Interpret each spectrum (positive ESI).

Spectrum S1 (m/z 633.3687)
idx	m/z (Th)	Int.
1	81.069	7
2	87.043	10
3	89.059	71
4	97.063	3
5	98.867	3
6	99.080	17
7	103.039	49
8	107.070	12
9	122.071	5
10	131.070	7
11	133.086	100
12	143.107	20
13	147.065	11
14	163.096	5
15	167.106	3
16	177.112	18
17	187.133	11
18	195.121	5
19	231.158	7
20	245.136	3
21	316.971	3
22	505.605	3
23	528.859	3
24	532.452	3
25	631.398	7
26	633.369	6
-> Ion C28H57O15+, likely [M+H]+ of C28H56O15; structure open. tR 4.3 min.
Assigned peaks: 633.369: C28H57O15+ (precursor); 231.158: C12H23O4+; 195.121: C8H19O5+; 187.133: C10H19O3+; 177.112: C8H17O4+; 163.096: C7H15O4+; 147.065: C6H11O4+; 143.107: C8H15O2+; 131.070: C6H11O3+; 107.070: C4H11O3+; 103.039: C4H7O3+; 99.080: C6H11O+; 89.059: C4H9O2+; 87.043: C4H7O2+; 81.069: C6H9+

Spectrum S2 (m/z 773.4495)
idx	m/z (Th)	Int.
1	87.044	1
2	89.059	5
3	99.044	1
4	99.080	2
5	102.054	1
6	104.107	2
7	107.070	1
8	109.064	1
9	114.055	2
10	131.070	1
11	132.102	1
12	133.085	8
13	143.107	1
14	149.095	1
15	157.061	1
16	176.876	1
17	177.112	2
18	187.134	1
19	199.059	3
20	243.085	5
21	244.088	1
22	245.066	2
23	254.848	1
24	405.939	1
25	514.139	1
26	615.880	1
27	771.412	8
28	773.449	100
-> Ion C34H70NaO17+, likely [M+Na]+ of C34H70O17; structure open. Another ion of the same compound would help confirm this. tR 4.5 min.
Assigned peaks: 773.449: C34H70NaO17+ (precursor); 245.066: C10H13O7+; 243.085: C11H15O6+; 199.059: C9H11O5+; 177.112: C8H17O4+; 143.107: C8H15O2+; 131.070: C6H11O3+; 109.064: C7H9O+; 107.070: C4H11O3+; 99.080: C6H11O+; 99.044: C5H7O2+; 89.059: C4H9O2+; 87.044: C4H7O2+

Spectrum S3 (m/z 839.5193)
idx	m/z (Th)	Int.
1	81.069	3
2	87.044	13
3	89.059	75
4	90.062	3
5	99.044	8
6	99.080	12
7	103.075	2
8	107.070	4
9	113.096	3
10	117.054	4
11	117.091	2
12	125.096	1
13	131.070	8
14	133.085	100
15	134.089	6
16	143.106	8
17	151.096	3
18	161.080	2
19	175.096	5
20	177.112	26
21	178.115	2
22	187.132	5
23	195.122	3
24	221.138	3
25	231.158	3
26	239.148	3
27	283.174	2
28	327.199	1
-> Tentative composition C38H79O19+. tR 4.6 min.
Candidates for C38H78O19 [M+H]+, with the chance of each: 5% OCCOCCOCCOCCOCCOCCOCCOCCOCCCCOCCOCCOCCOCCOCCOCCOCCOCCOCCO; 5% CCC(CO)(COCCOCCOCCOCCOCCOCCOCCOCCO)COCCOCCOCCOCCOCCOCCOCCOCCO (in silico); 90% not listed
Assigned peaks: 187.132: C10H19O3+; 177.112: C8H17O4+; 175.096: C8H15O4+; 143.106: C8H15O2+; 131.070: C6H11O3+; 107.070: C4H11O3+; 99.080: C6H11O+; 99.044: C5H7O2+; 89.059: C4H9O2+; 87.044: C4H7O2+

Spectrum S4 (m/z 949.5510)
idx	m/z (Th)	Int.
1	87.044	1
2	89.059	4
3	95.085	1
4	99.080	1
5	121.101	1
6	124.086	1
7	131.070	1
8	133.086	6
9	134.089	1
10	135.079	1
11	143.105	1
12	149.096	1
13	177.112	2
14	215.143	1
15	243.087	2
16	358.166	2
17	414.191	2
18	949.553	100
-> Small ions: 149.096 C10H13O+, 131.070 C6H11O3+, 124.086 C6H10N3+, 121.101 C9H13+, 95.085 C7H11+, 89.059 C4H9O2+, 87.044 C4H7O2+. Often a marker: 89.059 (polyethylene glycol unit); isomers are possible. tR 4.7 min.

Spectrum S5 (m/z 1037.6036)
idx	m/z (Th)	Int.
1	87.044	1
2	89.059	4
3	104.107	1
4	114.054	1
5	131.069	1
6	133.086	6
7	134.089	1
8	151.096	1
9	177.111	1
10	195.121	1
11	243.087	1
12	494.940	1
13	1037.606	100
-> Small ions: 114.054 C5H8NO2+, 104.107 C5H14NO+, 89.059 C4H9O2+, 87.044 C4H7O2+. Often a marker: 89.059 (polyethylene glycol unit); isomers are possible. tR 4.8 min.

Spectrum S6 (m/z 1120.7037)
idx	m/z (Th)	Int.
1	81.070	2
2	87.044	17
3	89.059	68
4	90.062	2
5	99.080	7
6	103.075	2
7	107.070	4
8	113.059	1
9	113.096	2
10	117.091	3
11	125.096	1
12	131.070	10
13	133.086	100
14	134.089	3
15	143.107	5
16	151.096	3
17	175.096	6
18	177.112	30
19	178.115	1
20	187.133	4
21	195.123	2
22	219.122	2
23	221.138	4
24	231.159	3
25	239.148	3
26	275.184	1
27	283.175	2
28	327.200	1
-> Small ions: 131.070 C6H11O3+, 89.059 C4H9O2+, 87.044 C4H7O2+. Often a marker: 89.059 (polyethylene glycol unit); isomers are possible. tR 4.9 min.

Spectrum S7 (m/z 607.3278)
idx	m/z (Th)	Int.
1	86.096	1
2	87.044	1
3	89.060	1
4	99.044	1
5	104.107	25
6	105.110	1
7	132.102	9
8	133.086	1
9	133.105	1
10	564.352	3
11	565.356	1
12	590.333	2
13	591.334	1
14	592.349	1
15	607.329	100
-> Tentative composition C27H52NaO13+. This scan alone may not settle the call. tR 5.1 min.

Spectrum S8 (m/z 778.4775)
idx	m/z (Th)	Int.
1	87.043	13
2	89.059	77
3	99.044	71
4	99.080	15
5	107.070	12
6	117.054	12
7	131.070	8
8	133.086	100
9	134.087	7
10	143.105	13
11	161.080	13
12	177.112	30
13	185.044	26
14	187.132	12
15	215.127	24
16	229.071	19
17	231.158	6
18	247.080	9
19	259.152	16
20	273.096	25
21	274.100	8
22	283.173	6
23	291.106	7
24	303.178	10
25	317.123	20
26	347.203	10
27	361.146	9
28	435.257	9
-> Ion C35H72NO17+, likely [M+NH4]+ of C35H68O17; structure open. This scan alone may not settle the call. tR 5.4 min.
Candidates for C35H68O17 [M+NH4]+, with the chance of each: 13% C#CCOCCOCCOCCOCCOCCOCCOCCOCCOCCOCCOCCOCCOCCOCCOCCOCCO; 87% not listed
Assigned peaks: 317.123: C14H21O8+; 303.178: C15H27O6+; 291.106: C12H19O8+; 273.096: C12H17O7+; 247.080: C10H15O7+; 231.158: C12H23O4+; 229.071: C10H13O6+; 215.127: C11H19O4+; 187.132: C10H19O3+; 185.044: C8H9O5+; 177.112: C8H17O4+; 161.080: C7H13O4+; 143.105: C8H15O2+; 131.070: C6H11O3+; 117.054: C5H9O3+; 107.070: C4H11O3+; 99.080: C6H11O+; 99.044: C5H7O2+; 89.059: C4H9O2+; 87.043: C4H7O2+

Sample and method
Sample origin: Ostreopsis
Acquired on: LTQ Orbitrap Elite
Preparation in this study: Culture supernatant extracted by solid phase extraction on PPL at pH 2 or pH 8, eluted with methanol; LC-MS/MS on LTQ Orbitrap Elite, HCD 25 fragmentation in some runs.
Run details: material: culture supernatant; extract: PPL solid phase extraction at pH 8; method: HCD 25 fragmentation
Study: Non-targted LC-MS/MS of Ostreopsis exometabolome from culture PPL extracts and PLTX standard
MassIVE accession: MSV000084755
